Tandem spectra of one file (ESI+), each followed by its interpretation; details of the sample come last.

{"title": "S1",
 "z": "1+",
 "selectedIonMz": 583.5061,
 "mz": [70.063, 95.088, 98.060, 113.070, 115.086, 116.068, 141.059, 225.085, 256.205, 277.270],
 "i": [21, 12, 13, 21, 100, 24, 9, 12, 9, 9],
 "ann": ["", "", "C5H8NO+", "C5H9N2O+", "C5H11N2O+", "", "", "", "C18H26N+", ""]}
Call: [M+H]+ of C34H66N2O5; a weak lead is CCCCCCCCCCCCCCC(=O)OC(CCCCCC)CCCCCCC(=O)NC(CCCN)C(=O)O or something close to it. Class: Carboxylic acids and derivatives. (p = 0.52). RT = 29.3 min.
Ranked candidates for C34H66N2O5 [M+H]+: CCCCCCCCCCCCCCC(=O)OC(CCCCCC)CCCCCCC(=O)NC(CCCN)C(=O)O: 0.15; CCCCCCCCCCCC(CC(=O)NC(CCCN)C(=O)O)OC(=O)CCCCCCCCCCCC(C)C (in silico): 0.05; something else: 0.80

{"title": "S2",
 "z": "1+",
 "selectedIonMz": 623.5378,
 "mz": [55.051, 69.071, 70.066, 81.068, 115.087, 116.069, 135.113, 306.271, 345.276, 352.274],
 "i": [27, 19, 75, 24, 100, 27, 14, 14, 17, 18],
 "ann": ["", "C5H9+", "C4H8N+", "C6H9+", "C5H11N2O+", "C5H10NO2+", "C5H15N2O2+", "", "C18H37N2O4+", ""]}
Call: Ion C37H71N2O5+, likely [M+H]+ of C37H70N2O5; structure open. Class: Carboxylic acids and derivatives. (p = 0.75). RT = 29.8 min.
Ranked candidates for C37H70N2O5 [M+H]+: CCCCCCCCC=CCCCC(CCCCCCCC(=O)NC(CCCN)C(=O)O)OC(=O)CCCCCCCCC: 0.15; CCCCCCCCC=CCCCCCCCCCCCC(=O)OC(CCC)CCCCCC(=O)NC(CCCN)C(=O)O: 0.12; CCCCCC=CCCCCCCCC(=O)OC(CCCCCCCC)CCCCCCCC(=O)NC(CCCN)C(=O)O: 0.07; CCCCC=CCCCCCCCC(=O)OC(CCCCCCCCC)CCCCCCCC(=O)NC(CCCN)C(=O)O: 0.06; CCCCCCC=CCCCCCCCC(=O)OC(CCCCCCCC)CCCCCCC(=O)NC(CCCN)C(=O)O: 0.04; something else: 0.56

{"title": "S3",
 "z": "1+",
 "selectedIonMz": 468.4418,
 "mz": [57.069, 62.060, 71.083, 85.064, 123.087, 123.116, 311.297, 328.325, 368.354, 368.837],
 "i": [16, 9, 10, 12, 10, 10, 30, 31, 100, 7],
 "ann": ["C4H9+", "C2H8NO+", "", "C5H9O+", "", "C9H15+", "C20H39O2+", "C20H42NO2+", "C23H46NO2+", ""]}
Call: [M+H]+ of C29H57NO3; a weak lead is CCCCCCCCCCCCCCCCCC(=O)OCCN1C(C)(C)CC(O)CC1(C)C or something close to it. Class: Fatty Acyls. (p = 0.52). RT = 29.4 min.
Ranked candidates for C29H57NO3 [M+H]+: CCCCCCCCCCCCCCCCCC(=O)OCCN1C(C)(C)CC(O)CC1(C)C: 0.43; something else: 0.57

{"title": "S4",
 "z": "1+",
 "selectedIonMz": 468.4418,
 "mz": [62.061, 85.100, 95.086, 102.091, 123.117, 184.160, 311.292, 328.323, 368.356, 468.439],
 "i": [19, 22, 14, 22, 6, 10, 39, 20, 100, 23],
 "ann": ["C2H8NO+", "C6H13+", "C7H11+", "C5H12NO+", "C9H15+", "", "C20H39O2+", "C20H42NO2+", "C23H46NO2+", "C29H58NO3+ precursor"]}
Call: Best ion formula, uncertain: C29H58NO3+. (p = 0.60). RT = 29.4 min.
Ranked candidates for C29H57NO3 [M+H]+: CCCCCCCCCCCCCCCCCC(=O)OCCN1C(C)(C)CC(O)CC1(C)C: 0.39; something else: 0.61

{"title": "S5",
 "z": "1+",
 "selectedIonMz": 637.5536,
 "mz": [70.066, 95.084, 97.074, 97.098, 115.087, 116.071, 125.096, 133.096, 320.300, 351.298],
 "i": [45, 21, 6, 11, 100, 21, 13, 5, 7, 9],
 "ann": ["C4H8N+", "C7H11+", "", "", "C5H11N2O+", "C5H10NO2+", "C8H13O+", "C5H13N2O2+", "", "C21H39N2O2+"]}
Call: Ion C38H73N2O5+, likely [M+H]+ of C38H72N2O5; structure open. Class: Carboxylic acids and derivatives. (p = 0.93). RT = 29.8 min.
Ranked candidates for C38H72N2O5 [M+H]+: CCCCCCCCC=CC(CCCCCCC(=O)NC(CCCN)C(=O)O)OC(=O)CCCCCCCCCCCCCC: 0.17; CCCCCCC=CCCCCCCCC(=O)OC(CCCCCCCC)CCCCCCCC(=O)NC(CCCN)C(=O)O: 0.06; something else: 0.77

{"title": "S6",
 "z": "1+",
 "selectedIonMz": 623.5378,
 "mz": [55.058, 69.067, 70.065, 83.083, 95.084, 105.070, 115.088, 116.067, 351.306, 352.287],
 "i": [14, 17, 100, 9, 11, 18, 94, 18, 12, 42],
 "ann": ["", "", "C4H8N+", "", "C7H11+", "C8H9+", "C5H11N2O+", "", "", "C21H38NO3+"]}
Call: Ion C37H71N2O5+, likely [M+H]+ of C37H70N2O5; structure open. Class: Carboxylic acids and derivatives. (p = 0.94). RT = 29.7 min.
Ranked candidates for C37H70N2O5 [M+H]+: CCCCCCC=CCCCCCCCCCC(=O)OC(CCCCCC)CCCCCCC(=O)NC(CCCN)C(=O)O (in silico): 0.09; CCCCCCCCC=CCCCCCCCC(=O)OC(CCCCCCCCCCC)CC(=O)NC(CCCN)C(=O)O (in silico): 0.04; something else: 0.87

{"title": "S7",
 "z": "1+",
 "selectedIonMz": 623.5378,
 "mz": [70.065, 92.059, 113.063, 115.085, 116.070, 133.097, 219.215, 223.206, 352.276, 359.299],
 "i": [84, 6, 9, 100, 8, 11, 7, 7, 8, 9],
 "ann": ["C4H8N+", "", "", "C5H11N2O+", "C5H10NO2+", "C5H13N2O2+", "", "C15H27O+", "", ""]}
Call: Ion C37H71N2O5+, likely [M+H]+ of C37H70N2O5; structure open. Class: Carboxylic acids and derivatives. This scan alone may not settle the call. (p = 0.92). RT = 30.2 min.
Ranked candidates for C37H70N2O5 [M+H]+: CCCCCCC=CCCCCCCCCCC(=O)OC(CCCCCC)CCCCCCC(=O)NC(CCCN)C(=O)O (in silico): 0.08; CCCCCCCCC=CCCCCCCCC(=O)OC(CCCCCCCCCCC)CC(=O)NC(CCCN)C(=O)O (in silico): 0.04; something else: 0.88

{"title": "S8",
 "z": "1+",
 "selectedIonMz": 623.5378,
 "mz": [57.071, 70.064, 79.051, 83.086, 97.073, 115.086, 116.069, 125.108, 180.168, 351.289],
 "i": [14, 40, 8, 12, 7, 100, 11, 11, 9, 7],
 "ann": ["C4H9+", "C4H8N+", "", "C6H11+", "", "C5H11N2O+", "C5H10NO2+", "C7H13N2+", "", ""]}
Call: Ion C37H71N2O5+, likely [M+H]+ of C37H70N2O5; structure open. Class: Carboxylic acids and derivatives. This scan alone may not settle the call. (p = 0.92). RT = 29.5 min.
Ranked candidates for C37H70N2O5 [M+H]+: CCCCCCC=CCCCCCCCC(=O)OC(CCCCCCCCCCCCC)CC(=O)NC(CCCN)C(=O)O (in silico): 0.11; CCCCCCC=CCCCCCCCC(=O)OC(CCCCCCCC)CCCCCCC(=O)NC(CCCN)C(=O)O: 0.09; CCCCCCC=CCCCCCCCC(=O)OC(CCCCCCC)CCCCCCCC(=O)NC(CCCN)C(=O)O (in silico): 0.03; something else: 0.77

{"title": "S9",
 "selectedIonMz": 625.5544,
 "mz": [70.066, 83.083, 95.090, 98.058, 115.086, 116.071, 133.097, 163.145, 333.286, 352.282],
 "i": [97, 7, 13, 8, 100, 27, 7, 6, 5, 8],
 "ann": ["C4H8N+", "", "", "", "C5H11N2O+", "C5H10NO2+", "C5H13N2O2+", "C7H19N2O2+", "", "C21H38NO3+"]}
Call: Ion C37H73N2O5+, likely [M+H]+ of C37H72N2O5; structure open. Class: Carboxylic acids and derivatives. (p = 0.96). RT = 29.9 min.
Ranked candidates for C37H72N2O5 [M+H]+: Ornithine-containing lipid, CC(C)CCCCCCCCCCCC(=O)OC(CCCCCCCCCCCC(C)C)CC(=O)NC(CCCN)C(=O)O: 0.13; 5-amino-2-(9-decanoyloxydocosanoylamino)pentanoic acid, CCCCCCCCCCCCCC(CCCCCCCC(=O)NC(CCCN)C(=O)O)OC(=O)CCCCCCCCC: 0.03; CCCCCCCCCCCCCCCC(=O)OC(CCCCCCCC)CCCCCCC(=O)NC(CCCN)C(=O)O: 0.03; something else: 0.81

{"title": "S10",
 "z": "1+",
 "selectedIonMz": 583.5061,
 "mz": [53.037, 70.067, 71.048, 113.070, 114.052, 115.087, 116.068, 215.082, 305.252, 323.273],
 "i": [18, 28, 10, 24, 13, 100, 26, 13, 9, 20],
 "ann": ["C4H5+", "C4H8N+", "C4H7O+", "C5H9N2O+", "", "C5H11N2O+", "", "", "", "C19H35N2O2+"]}
Call: [M+H]+ of C34H66N2O5; a weak lead is CCCCCCCCCCCCCCC(=O)OC(CCCCCC)CCCCCCC(=O)NC(CCCN)C(=O)O or something close to it. Class: Carboxylic acids and derivatives. (p = 0.52). RT = 29.5 min.
Ranked candidates for C34H66N2O5 [M+H]+: CCCCCCCCCCCCCCC(=O)OC(CCCCCC)CCCCCCC(=O)NC(CCCN)C(=O)O: 0.15; CCCCCCCCCCCC(CC(=O)NC(CCCN)C(=O)O)OC(=O)CCCCCCCCCCCC(C)C (in silico): 0.05; something else: 0.80

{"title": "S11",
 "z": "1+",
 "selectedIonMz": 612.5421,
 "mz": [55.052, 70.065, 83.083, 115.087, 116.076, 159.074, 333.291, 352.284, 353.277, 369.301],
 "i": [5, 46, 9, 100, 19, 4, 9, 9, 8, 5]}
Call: Ion C36H71N2O5+, likely [M+H]+ of C36H70N2O5; structure open. Class: Carboxylic acids and derivatives. What was isolated is the M+1 isotope of that ion. (p = 0.90). RT = 30.0 min

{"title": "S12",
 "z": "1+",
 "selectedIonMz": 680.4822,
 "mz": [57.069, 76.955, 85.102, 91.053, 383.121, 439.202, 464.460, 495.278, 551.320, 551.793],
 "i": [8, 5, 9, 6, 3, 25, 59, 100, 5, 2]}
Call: Fragments with one fitting formula: 85.102 C6H13+, 57.069 C4H9+. No formula scored well. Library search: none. RT = 30.3 min

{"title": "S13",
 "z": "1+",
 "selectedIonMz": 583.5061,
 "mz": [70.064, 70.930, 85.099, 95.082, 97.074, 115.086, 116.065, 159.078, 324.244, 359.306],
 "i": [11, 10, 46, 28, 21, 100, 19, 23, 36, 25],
 "ann": ["C4H8N+", "", "", "", "C5H9N2+", "C5H11N2O+", "", "C6H11N2O3+", "", ""]}
Call: [M+H]+ of C34H66N2O5; a weak lead is 5-amino-2-(9-dodecanoyloxyheptadecanoylamino)pentanoic acid, CCCCCCCCCCCC(=O)OC(CCCCCCCC)CCCCCCCC(=O)NC(CCCN)C(=O)O or something close to it. Class: Carboxylic acids and derivatives. (p = 0.51). RT = 29.6 min.
Ranked candidates for C34H66N2O5 [M+H]+: 5-amino-2-(9-decanoyloxynonadecanoylamino)pentanoic acid, CCCCCCCCCCC(CCCCCCCC(=O)NC(CCCN)C(=O)O)OC(=O)CCCCCCCCC: 0.26; 5-amino-2-(8-tridecanoyloxyhexadecanoylamino)pentanoic acid, CCCCCCCCCCCCC(=O)OC(CCCCCCCC)CCCCCCC(=O)NC(CCCN)C(=O)O: 0.12; 5-amino-2-(9-undecanoyloxyoctadecanoylamino)pentanoic acid, CCCCCCCCCCC(=O)OC(CCCCCCCCC)CCCCCCCC(=O)NC(CCCN)C(=O)O: 0.12; 5-amino-2-(7-nonadecanoyloxydecanoylamino)pentanoic acid, CCCCCCCCCCCCCCCCCCC(=O)OC(CCC)CCCCCC(=O)NC(CCCN)C(=O)O: 0.12; 5-amino-2-(9-dodecanoyloxyheptadecanoylamino)pentanoic acid, CCCCCCCCCCCC(=O)OC(CCCCCCCC)CCCCCCCC(=O)NC(CCCN)C(=O)O: 0.05; something else: 0.33

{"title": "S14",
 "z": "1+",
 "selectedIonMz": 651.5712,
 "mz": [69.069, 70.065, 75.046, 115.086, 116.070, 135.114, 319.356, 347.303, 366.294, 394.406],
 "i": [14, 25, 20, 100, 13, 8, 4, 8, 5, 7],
 "ann": ["C5H9+", "C4H8N+", "C3H7O2+", "C5H11N2O+", "C5H10NO2+", "C5H15N2O2+", "", "", "", "C26H52NO+"]}
Call: [M+H]+ of C39H74N2O5; a weak lead is CCCCCCCCC=CCCCCCCCCCCCC(=O)OC(CCCCC)CCCCCC(=O)NC(CCCN)C(=O)O or something close to it. Class: Carboxylic acids and derivatives. (p = 0.52). RT = 30.2 min

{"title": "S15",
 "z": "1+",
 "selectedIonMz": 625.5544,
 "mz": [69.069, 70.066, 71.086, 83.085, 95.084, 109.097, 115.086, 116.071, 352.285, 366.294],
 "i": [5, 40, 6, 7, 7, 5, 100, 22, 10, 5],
 "ann": ["C5H9+", "C4H8N+", "C5H11+", "C6H11+", "C7H11+", "", "C5H11N2O+", "C5H10NO2+", "C21H38NO3+", ""]}
Call: Ion C37H73N2O5+, likely [M+H]+ of C37H72N2O5; structure open. Class: Carboxylic acids and derivatives. (p = 0.96). RT = 30.1 min.
Ranked candidates for C37H72N2O5 [M+H]+: Ornithine-containing lipid, CC(C)CCCCCCCCCCCC(=O)OC(CCCCCCCCCCCC(C)C)CC(=O)NC(CCCN)C(=O)O: 0.13; something else: 0.87

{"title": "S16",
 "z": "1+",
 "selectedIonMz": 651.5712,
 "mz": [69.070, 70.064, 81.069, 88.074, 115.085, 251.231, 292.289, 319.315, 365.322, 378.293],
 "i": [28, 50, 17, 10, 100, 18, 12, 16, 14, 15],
 "ann": ["C5H9+", "C4H8N+", "C6H9+", "C4H10NO+", "C5H11N2O+", "", "", "", "", ""]}
Call: Ion C39H75N2O5+, likely [M+H]+ of C39H74N2O5; structure open. This scan alone may not settle the call. (p = 0.73). RT = 30.3 min.
Ranked candidates for C39H74N2O5 [M+H]+: CCCCCCC=CCCCCCCCC(=O)OC(CCCCCCCCC)CCCCCCCC(=O)NC(CCCN)C(=O)O: 0.11; CCCCCCCCC=CCCCC(CCCCCCCC(=O)NC(CCCN)C(=O)O)OC(=O)CCCCCCCCCCC: 0.03; something else: 0.86

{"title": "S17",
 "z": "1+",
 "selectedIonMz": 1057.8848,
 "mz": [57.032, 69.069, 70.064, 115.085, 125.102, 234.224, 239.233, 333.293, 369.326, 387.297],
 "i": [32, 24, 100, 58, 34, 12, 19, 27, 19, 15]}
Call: Fragments with one fitting formula: 115.085 C5H11N2O+, 70.064 C4H8N+, 69.069 C5H9+. No formula scored well. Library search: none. RT = 29.5 min

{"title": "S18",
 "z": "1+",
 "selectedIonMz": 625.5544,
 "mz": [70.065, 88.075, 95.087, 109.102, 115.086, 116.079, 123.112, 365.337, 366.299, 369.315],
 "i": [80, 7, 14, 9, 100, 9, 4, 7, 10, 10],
 "ann": ["C4H8N+", "C4H10NO+", "C7H11+", "C8H13+", "C5H11N2O+", "", "", "", "C22H40NO3+", "C21H41N2O3+"]}
Call: Ion C37H73N2O5+, likely [M+H]+ of C37H72N2O5; structure open. Class: Carboxylic acids and derivatives. (p = 0.94). RT = 29.9 min.
Ranked candidates for C37H72N2O5 [M+H]+: Ornithine-containing lipid, CC(C)CCCCCCCCCCCC(=O)OC(CCCCCCCCCCCC(C)C)CC(=O)NC(CCCN)C(=O)O: 0.13; 5-amino-2-(9-decanoyloxydocosanoylamino)pentanoic acid, CCCCCCCCCCCCCC(CCCCCCCC(=O)NC(CCCN)C(=O)O)OC(=O)CCCCCCCCC: 0.03; CCCCCCCCCCCCCCCC(=O)OC(CCCCCCCC)CCCCCCC(=O)NC(CCCN)C(=O)O: 0.03; something else: 0.81

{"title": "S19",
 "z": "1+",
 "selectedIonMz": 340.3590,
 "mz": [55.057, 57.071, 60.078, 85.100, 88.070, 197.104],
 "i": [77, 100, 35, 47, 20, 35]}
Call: Fragments with one fitting formula: 85.100 C6H13+, 57.071 C4H9+. No formula scored well. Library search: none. RT = 30.1 min

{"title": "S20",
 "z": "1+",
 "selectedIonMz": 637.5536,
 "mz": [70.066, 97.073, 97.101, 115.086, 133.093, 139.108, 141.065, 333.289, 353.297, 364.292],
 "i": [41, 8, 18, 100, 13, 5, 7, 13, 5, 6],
 "ann": ["C4H8N+", "", "C7H13+", "C5H11N2O+", "", "", "C6H9N2O2+", "C21H37N2O+", "", ""]}
Call: Ion C38H73N2O5+, likely [M+H]+ of C38H72N2O5; structure open. Class: Carboxylic acids and derivatives. (p = 0.90). RT = 29.6 min.
Ranked candidates for C38H72N2O5 [M+H]+: CCCCCCCCC=CCCCCCCCC(=O)OC(CCCCCCC)CCCCCCC(=O)NC(CCCN)C(=O)O: 0.12; CCCCCCC=CCCCCCCCC(=O)OC(CCCCCCCC)CCCCCCCC(=O)NC(CCCN)C(=O)O: 0.04; CCCCCCCCC=CCCCCCCCC(=O)OC(CCCCCCCCCCCC)CC(=O)NC(CCCN)C(=O)O (in silico): 0.04; CCCCCCCCC=CCCCCCCCCCC(=O)OC(CCCCCC)CCCCCC(=O)NC(CCCN)C(=O)O: 0.03; something else: 0.77

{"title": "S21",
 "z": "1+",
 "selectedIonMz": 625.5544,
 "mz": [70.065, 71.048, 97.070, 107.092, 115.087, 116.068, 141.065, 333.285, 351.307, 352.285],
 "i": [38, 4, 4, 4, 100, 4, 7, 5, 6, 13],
 "ann": ["C4H8N+", "C4H7O+", "", "", "C5H11N2O+", "", "C6H9N2O2+", "", "", "C21H38NO3+"]}
Call: Ion C37H73N2O5+, likely [M+H]+ of C37H72N2O5; structure open. Class: Carboxylic acids and derivatives. (p = 0.94). RT = 30.3 min.
Ranked candidates for C37H72N2O5 [M+H]+: CCCCCCCCCCCCCCCC(=O)OC(CCCCCCCCCCCCC)CC(=O)NC(CCCN)C(=O)O: 0.20; CCCCCCCCCCCCCCCC(=O)OC(CCCCCCCC)CCCCCCC(=O)NC(CCCN)C(=O)O: 0.05; something else: 0.75

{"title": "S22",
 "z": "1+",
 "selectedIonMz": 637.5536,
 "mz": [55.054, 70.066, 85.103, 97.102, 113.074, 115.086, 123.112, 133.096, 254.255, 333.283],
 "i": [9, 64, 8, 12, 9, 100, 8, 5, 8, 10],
 "ann": ["C4H7+", "C4H8N+", "C6H13+", "C7H13+", "", "C5H11N2O+", "", "C5H13N2O2+", "", "C22H37O2+"]}
Call: Ion C38H73N2O5+, likely [M+H]+ of C38H72N2O5; structure open. Class: Carboxylic acids and derivatives. (p = 0.92). RT = 30.2 min.
Ranked candidates for C38H72N2O5 [M+H]+: CCCCCCCCC=CCCCCCCCC(=O)OC(CCCCCCC)CCCCCCC(=O)NC(CCCN)C(=O)O: 0.12; CCCCCCC=CCCCCCCCC(=O)OC(CCCCCCCC)CCCCCCCC(=O)NC(CCCN)C(=O)O: 0.04; CCCCCCCCC=CCCCCCCCC(=O)OC(CCCCCCCCCCCC)CC(=O)NC(CCCN)C(=O)O (in silico): 0.04; CCCCCCCCC=CCCCCCCCCCC(=O)OC(CCCCCC)CCCCCC(=O)NC(CCCN)C(=O)O: 0.03; something else: 0.77

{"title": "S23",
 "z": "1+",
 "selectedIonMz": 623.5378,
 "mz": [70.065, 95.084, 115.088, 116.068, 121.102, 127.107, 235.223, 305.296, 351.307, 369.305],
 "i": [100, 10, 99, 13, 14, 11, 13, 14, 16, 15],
 "ann": ["C4H8N+", "C7H11+", "C5H11N2O+", "", "C9H13+", "", "", "C20H37N2+", "", "C22H41O4+"]}
Call: Best ion formula, uncertain: C37H71N2O5+. Class: Carboxylic acids and derivatives. (p = 0.60). RT = 30.0 min.
Ranked candidates for C37H70N2O5 [M+H]+: CCCCCCCCC=CCCCC(CCCCCCCC(=O)NC(CCCN)C(=O)O)OC(=O)CCCCCCCCC: 0.07; CCCCCC=CCCCCCCCC(=O)OC(CCCCCCCC)CCCCCCCC(=O)NC(CCCN)C(=O)O: 0.06; CCCCCCC=CCCCCCCCC(=O)OC(CCCCCCCC)CCCCCCC(=O)NC(CCCN)C(=O)O: 0.05; CCCCCCCC=CCCCCCCCC(=O)OC(CCCCCCC)CCCCCCC(=O)NC(CCCN)C(=O)O: 0.03; CCCC=CCCCCCCCC(=O)OC(CCCCCCCCCC)CCCCCCCC(=O)NC(CCCN)C(=O)O: 0.03; something else: 0.76

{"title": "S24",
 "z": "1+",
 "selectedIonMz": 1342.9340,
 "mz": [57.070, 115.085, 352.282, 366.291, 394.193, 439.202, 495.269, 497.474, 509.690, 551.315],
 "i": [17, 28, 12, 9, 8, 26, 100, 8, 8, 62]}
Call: Fragments with one fitting formula: 115.085 C5H11N2O+, 57.070 C4H9+. No formula scored well. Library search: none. RT = 30.4 min

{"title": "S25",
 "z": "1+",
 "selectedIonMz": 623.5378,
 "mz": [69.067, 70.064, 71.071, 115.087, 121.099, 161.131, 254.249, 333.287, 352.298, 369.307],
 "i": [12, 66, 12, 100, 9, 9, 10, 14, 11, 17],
 "ann": ["", "C4H8N+", "", "C5H11N2O+", "C9H13+", "C12H17+", "C16H32NO+", "", "", "C21H41N2O3+"]}
Call: Ion C37H71N2O5+, likely [M+H]+ of C37H70N2O5; structure open. Class: Carboxylic acids and derivatives. This scan alone may not settle the call. (p = 0.93). RT = 30.4 min.
Ranked candidates for C37H70N2O5 [M+H]+: CCCCCCC=CCCCCCCCCCC(=O)OC(CCCCCC)CCCCCCC(=O)NC(CCCN)C(=O)O (in silico): 0.08; CCCCCCCCC=CCCCCCCCC(=O)OC(CCCCCCCCCCC)CC(=O)NC(CCCN)C(=O)O (in silico): 0.04; something else: 0.88

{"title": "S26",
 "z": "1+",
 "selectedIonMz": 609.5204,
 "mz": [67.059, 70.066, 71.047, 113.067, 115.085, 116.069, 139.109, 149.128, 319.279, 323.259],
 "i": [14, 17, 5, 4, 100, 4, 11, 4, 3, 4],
 "ann": ["", "C4H8N+", "", "", "C5H11N2O+", "", "", "", "", ""]}
Call: [M+H]+ of C36H68N2O5; a weak lead is CCCCCCCCC=CCCCCCCCC(=O)OC(CCCCCC)CCCCCC(=O)NC(CCCN)C(=O)O or something close to it. Class: Carboxylic acids and derivatives. (p = 0.51). RT = 29.4 min.
Ranked candidates for C36H68N2O5 [M+H]+: CCCCCC=CCCCCCCCC(=O)OC(CCCCCCCC)CCCCCCC(=O)NC(CCCN)C(=O)O: 0.07; CCCCCCC=CCCCCCCCC(=O)OC(CCCCCCC)CCCCCCC(=O)NC(CCCN)C(=O)O: 0.06; CCCCCCCC=CCCCCCCCC(=O)OC(CCCCCC)CCCCCCC(=O)NC(CCCN)C(=O)O: 0.06; CCCCCCCCC=CCCCCCCCC(=O)OC(CCCCCC)CCCCCC(=O)NC(CCCN)C(=O)O: 0.06; CCCCC=CCCCCCCCC(=O)OC(CCCCCCCC)CCCCCCCC(=O)NC(CCCN)C(=O)O: 0.05; something else: 0.70

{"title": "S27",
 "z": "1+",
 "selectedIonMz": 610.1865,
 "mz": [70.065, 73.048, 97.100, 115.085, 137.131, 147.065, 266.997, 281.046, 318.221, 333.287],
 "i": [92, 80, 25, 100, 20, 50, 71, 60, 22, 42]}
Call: Fragments with one fitting formula: 97.100 C7H13+, 70.065 C4H8N+. No formula scored well. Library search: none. RT = 30.1 min

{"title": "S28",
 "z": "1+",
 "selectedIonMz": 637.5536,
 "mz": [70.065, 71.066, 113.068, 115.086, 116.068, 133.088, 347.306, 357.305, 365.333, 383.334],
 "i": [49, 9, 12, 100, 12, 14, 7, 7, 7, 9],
 "ann": ["C4H8N+", "", "", "C5H11N2O+", "", "", "C22H39N2O+", "", "", ""]}
Call: Best ion formula, uncertain: C38H73N2O5+. (p = 0.54). RT = 30.0 min.
Ranked candidates for C38H72N2O5 [M+H]+: CCCCCC=CCCCCCCCC(=O)OC(CCCCCCCCC)CCCCCCCC(=O)NC(CCCN)C(=O)O: 0.07; CCCCCCCCC=CCCCC(CCCCCCCC(=O)NC(CCCN)C(=O)O)OC(=O)CCCCCCCCCC: 0.05; CCCCCCCCC=CCCCCCCCCCC(=O)OC(CCCCCC)CCCCCC(=O)NC(CCCN)C(=O)O: 0.04; CCCCCCC=CCCCCCCCC(=O)OC(CCCCCCCC)CCCCCCCC(=O)NC(CCCN)C(=O)O: 0.04; CCCCCCCCCC=CCCCCCCCCCC(=O)OC(CCCCC)CCCCCC(=O)NC(CCCN)C(=O)O: 0.03; something else: 0.77

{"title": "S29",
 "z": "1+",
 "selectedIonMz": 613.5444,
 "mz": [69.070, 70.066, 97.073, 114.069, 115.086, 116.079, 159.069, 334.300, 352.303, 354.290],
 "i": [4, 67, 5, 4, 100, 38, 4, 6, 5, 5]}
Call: Best ion formula, uncertain: C36H71N2O5+. What was isolated is the M+2 isotope of that ion. (p = 0.69). RT = 29.6 min

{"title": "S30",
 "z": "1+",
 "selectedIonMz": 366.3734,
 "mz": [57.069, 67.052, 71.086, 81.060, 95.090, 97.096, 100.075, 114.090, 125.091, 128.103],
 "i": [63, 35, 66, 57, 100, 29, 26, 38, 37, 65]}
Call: Best ion formula, uncertain: C24H48NO+. This scan alone may not settle the call. Much of the strong signal is not assigned to this ion. RT = 30.0 min

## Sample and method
Species: Streptomyces sp.
MS platform: 6530A Q-TOF LC/MS
Preparation in this study: Bacterial extracts at 300 ng/uL, 2 uL injection, reverse phase C18 LC, positive electrospray ionization on an Agilent 6530A Q-TOF.
Sample: strain: CC228A; latitude and longitude as deposited: 26.59 N, 102.03 W
Dataset: Mexican Actinobacterial Isolates
MassIVE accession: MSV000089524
